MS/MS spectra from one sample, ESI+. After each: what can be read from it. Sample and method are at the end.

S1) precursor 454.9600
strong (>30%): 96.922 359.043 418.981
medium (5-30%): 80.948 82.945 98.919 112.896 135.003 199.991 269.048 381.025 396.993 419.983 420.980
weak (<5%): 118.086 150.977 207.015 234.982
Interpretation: Reads as inorganic or metal-containing ion. A better scan would help confirm this. (p = 0.56). RT 18 s.

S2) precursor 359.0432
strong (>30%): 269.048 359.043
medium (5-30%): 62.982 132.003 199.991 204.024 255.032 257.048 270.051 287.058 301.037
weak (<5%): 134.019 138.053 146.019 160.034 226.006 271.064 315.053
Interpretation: Best ion formula, uncertain: C10H8N8NaO6+. Another ion of the same compound would help confirm this. RT 18 s.

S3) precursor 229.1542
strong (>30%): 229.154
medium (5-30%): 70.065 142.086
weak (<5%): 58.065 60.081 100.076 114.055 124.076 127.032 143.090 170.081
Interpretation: Likely Tmap, CC(C(=O)N1CCCC1C(=O)[O-])[N+](C)(C)C (C11H21N2O3, [M]+). (p = 0.71). RT 20 s.
Possible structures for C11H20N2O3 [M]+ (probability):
Tmap, CC(C(=O)N1CCCC1C(=O)[O-])[N+](C)(C)C 71%
not listed 29%
Fragment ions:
58.065 C3H8N+
60.081 C3H10N+ protonated trimethylamine
70.065 C4H8N+ pyrrolinium (proline/pyrrolidine immonium)
100.076 C5H10NO+
114.055 C5H8NO2+
124.076 C7H10NO+
142.086 C7H12NO2+
170.081 C8H12NO3+
229.154 C11H21N2O3+ precursor

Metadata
Sample origin: Homo sapiens
MS platform: Q Exactive
Preparation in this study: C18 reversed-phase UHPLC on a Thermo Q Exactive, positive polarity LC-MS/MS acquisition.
Material: blood plasma
Method: C18 RP-UHPLC, positive mode, Q Exactive
Dataset: ONR HumanStudy
Keywords: Sleep
Accession: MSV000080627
